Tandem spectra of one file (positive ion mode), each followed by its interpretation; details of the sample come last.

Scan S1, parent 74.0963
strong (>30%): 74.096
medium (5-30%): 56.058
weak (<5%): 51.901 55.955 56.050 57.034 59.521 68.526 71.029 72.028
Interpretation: Best ion formula, uncertain: C4H12N+. tR 12.1 min.

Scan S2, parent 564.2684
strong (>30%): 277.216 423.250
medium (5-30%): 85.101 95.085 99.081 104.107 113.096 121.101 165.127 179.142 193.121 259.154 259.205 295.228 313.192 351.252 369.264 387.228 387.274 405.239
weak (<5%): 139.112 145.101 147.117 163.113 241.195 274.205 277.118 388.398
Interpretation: Precursor loses C2H8NO4P to 423.250. Low-mass fragments fit 165.127 C11H17O+, 121.101 C9H13+, 113.096 C7H13O+, 104.107 C5H14NO+, 99.081 C6H11O+, 95.085 C7H11+, 85.101 C6H13+. Formula: undetermined. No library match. tR 12.1 min.

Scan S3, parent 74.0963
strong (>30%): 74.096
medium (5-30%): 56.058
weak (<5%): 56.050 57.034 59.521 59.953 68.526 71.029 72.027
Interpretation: Best ion formula, uncertain: C4H12N+. tR 12.4 min.

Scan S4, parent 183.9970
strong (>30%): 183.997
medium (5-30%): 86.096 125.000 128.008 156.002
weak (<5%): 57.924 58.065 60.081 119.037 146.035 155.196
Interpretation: Precursor loses CO to 156.002. Formula: undetermined. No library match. tR 12.2 min.

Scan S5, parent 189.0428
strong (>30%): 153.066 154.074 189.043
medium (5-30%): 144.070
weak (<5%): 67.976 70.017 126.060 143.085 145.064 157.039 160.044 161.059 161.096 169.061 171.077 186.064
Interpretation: Precursor loses HCl to 153.066. Likely formula C7H9ClN2O2 ([M+H]+, ion C7H10ClN2O2+). (p = 0.77). tR 12.4 min.

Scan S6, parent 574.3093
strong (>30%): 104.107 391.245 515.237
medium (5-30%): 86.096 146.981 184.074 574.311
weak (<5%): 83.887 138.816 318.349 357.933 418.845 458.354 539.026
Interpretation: Precursor loses C3H9N to 515.237. Tentatively the lipid LPC 18:2;O2 (C26H50NO9P, [M+Na]+). (p = 0.78). tR 12.4 min.

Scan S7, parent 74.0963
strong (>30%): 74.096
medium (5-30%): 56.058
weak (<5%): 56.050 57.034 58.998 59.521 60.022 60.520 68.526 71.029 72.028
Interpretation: Best ion formula, uncertain: C4H12N+. tR 12.2 min.

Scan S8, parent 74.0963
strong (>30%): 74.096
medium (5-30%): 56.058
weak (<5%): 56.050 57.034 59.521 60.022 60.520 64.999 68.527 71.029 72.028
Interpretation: Best ion formula, uncertain: C4H12N+. tR 12.3 min.

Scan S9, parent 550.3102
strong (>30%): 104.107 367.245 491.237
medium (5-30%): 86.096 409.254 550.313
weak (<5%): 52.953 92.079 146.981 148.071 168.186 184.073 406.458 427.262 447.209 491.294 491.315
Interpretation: Precursor loses C3H9N to 491.237. Tentatively the lipid LPC 16:0;O2 (C24H50NO9P, [M+Na]+). (p = 0.86). tR 12.3 min.

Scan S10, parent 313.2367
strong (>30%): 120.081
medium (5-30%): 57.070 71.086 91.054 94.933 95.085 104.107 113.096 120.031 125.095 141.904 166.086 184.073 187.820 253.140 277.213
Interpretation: Low-mass fragments fit 120.081 C8H10N+, 113.096 C7H13O+, 104.107 C5H14NO+, 95.085 C7H11+, 91.054 C7H7+, 71.086 C5H11+, 57.070 C4H9+. Formula: undetermined. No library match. tR 12.4 min.

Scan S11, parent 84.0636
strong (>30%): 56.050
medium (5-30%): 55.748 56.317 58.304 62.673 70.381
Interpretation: Best ion formula, uncertain: C4H7N2+. What was isolated is the M+1 isotope of that ion. (p = 0.82). tR 12.1 min.

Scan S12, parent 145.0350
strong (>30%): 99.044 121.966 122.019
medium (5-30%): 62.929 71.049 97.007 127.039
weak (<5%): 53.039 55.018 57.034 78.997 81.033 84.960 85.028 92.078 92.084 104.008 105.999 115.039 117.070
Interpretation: Low-mass fragments fit 99.044 C5H7O2+, 71.049 C4H7O+. Formula: undetermined. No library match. tR 12.1 min.

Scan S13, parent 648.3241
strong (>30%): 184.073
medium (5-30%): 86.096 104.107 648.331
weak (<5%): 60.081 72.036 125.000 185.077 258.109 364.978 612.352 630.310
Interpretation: Low-mass fragments fit 104.107 C5H14NO+, 86.096 C5H12N+. Tentative formulas, best first: C34H47N3NaO8+, score 0.32. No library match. tR 12.3 min.

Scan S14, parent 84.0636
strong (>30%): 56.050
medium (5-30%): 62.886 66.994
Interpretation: Likely formula C4H6N2 ([M+H]+, ion C4H7N2+). What was isolated is the M+1 isotope of that ion. (p = 0.74). tR 12.4 min.

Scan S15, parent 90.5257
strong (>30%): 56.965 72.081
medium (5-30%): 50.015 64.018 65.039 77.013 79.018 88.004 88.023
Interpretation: Formula: undetermined. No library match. tR 12.1 min.

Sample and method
Organism or sample type: Homo sapiens
Run details: material: serum (reference material SRM 971); method: LC-MS/MS positive, data-dependent MS2 setting IE2
Dataset: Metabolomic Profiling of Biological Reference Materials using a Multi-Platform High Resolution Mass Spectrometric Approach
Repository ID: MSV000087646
